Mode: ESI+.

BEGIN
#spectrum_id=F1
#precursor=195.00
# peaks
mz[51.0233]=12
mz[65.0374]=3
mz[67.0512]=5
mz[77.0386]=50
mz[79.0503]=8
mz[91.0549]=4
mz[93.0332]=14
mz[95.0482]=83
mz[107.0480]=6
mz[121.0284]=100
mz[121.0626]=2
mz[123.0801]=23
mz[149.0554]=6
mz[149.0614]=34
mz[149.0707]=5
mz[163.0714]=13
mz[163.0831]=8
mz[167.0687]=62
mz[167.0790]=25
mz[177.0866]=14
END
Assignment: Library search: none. No formula scored well. It comes off at 1082 s.

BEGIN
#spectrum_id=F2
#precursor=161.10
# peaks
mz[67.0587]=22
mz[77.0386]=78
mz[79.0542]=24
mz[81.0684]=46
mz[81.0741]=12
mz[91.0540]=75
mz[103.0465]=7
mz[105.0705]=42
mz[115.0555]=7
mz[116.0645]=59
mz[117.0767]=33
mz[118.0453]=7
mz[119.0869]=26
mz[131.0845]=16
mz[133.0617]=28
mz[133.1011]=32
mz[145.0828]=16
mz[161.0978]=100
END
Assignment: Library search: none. No formula scored well. The spectrum may be mixed. It comes off at 1081 s.

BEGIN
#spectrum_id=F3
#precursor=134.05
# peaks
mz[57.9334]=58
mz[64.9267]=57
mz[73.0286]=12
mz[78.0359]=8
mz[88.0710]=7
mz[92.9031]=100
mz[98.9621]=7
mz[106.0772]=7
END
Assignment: Reads as inorganic or metal-containing ion. Confidence 0.80. It comes off at 1083 s.

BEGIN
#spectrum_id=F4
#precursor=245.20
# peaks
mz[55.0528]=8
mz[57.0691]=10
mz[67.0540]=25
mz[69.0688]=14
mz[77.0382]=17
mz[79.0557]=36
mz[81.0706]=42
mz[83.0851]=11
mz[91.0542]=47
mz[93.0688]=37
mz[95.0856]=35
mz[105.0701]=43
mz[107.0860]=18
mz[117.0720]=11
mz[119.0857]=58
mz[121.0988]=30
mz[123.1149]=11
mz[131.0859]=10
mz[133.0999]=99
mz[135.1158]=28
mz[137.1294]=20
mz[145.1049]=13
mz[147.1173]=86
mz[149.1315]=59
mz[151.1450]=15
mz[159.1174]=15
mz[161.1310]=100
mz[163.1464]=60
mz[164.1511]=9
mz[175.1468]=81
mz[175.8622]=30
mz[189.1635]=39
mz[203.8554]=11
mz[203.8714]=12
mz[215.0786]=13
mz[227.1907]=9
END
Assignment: Reads as inorganic or metal-containing ion. This scan alone may not settle the call. Confidence 0.78. It comes off at 1082 s.

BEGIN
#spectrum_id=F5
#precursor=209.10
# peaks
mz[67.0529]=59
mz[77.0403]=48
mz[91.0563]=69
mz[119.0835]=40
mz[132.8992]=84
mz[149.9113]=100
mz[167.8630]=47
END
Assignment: Reads as inorganic or metal-containing ion. This scan alone may not settle the call. Confidence 0.78. It comes off at 1082 s.

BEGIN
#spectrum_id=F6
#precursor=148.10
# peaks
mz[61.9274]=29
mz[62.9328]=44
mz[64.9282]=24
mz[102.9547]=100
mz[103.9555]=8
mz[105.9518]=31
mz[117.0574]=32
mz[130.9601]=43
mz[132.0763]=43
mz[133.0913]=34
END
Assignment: Reads as inorganic or metal-containing ion. Confidence 0.80. It comes off at 1081 s.

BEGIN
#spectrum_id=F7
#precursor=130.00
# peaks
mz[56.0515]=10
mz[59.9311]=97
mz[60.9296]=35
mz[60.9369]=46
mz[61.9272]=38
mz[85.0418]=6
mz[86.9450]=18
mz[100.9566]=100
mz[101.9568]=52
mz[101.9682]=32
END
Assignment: Reads as inorganic or metal-containing ion. Confidence 0.80. It comes off at 1082 s.

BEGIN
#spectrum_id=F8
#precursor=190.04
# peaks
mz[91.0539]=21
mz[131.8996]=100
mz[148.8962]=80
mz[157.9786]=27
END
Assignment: Reads as inorganic or metal-containing ion. This scan alone may not settle the call. Confidence 0.78. It comes off at 1083 s.

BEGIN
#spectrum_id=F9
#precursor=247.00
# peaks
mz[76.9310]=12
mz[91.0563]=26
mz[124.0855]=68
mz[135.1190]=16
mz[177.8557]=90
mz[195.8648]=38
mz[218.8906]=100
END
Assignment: Reads as inorganic or metal-containing ion. This scan alone may not settle the call. Confidence 0.78. It comes off at 1082 s.

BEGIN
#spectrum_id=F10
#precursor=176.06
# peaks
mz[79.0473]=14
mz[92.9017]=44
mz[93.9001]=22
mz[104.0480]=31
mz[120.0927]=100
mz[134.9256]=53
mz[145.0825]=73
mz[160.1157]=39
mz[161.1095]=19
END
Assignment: Reads as inorganic or metal-containing ion. This scan alone may not settle the call. Confidence 0.78. It comes off at 1083 s.

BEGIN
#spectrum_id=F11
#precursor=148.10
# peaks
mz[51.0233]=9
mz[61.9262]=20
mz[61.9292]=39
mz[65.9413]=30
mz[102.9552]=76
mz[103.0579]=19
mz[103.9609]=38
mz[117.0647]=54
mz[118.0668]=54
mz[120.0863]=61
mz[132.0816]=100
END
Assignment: Reads as inorganic or metal-containing ion. This scan alone may not settle the call. Confidence 0.78. It comes off at 1083 s.

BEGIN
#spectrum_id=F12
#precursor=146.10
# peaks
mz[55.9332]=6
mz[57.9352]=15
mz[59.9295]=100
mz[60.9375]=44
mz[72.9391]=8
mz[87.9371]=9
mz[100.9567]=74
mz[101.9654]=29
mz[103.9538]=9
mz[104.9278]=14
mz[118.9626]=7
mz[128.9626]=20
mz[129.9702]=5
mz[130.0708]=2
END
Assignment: Reads as inorganic or metal-containing ion. Confidence 0.80. It comes off at 1081 s.

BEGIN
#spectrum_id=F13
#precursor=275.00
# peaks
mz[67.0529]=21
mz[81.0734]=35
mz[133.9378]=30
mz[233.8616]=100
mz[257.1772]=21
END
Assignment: Reads as inorganic or metal-containing ion. This scan alone may not settle the call. Confidence 0.78. It comes off at 1082 s.

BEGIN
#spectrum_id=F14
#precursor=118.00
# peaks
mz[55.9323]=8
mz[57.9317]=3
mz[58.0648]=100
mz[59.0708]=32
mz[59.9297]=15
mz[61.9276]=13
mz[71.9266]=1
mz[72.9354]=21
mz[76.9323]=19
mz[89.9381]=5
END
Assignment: Reads as inorganic or metal-containing ion. This scan alone may not settle the call. Confidence 0.78. It comes off at 1082 s.

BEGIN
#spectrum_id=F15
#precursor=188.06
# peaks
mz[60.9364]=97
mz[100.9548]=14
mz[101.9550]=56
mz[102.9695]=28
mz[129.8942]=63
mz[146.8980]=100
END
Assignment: Reads as inorganic or metal-containing ion. Confidence 0.80. It comes off at 1083 s.

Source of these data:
Sample origin: Mus musculus
Instrument: ABI Sciex 5600 TripleTOF
Study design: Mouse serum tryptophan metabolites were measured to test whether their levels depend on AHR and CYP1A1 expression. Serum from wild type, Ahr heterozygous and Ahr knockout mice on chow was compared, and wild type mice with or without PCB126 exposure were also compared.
This injection: treatment: none (chow diet); genotype: Ahr heterozygous (Ahr+/-); material: serum; chromatography: Reversed phase; ACQUITY UPLC BEH C18 (100 x 2.1mm,1.7um)
Dataset: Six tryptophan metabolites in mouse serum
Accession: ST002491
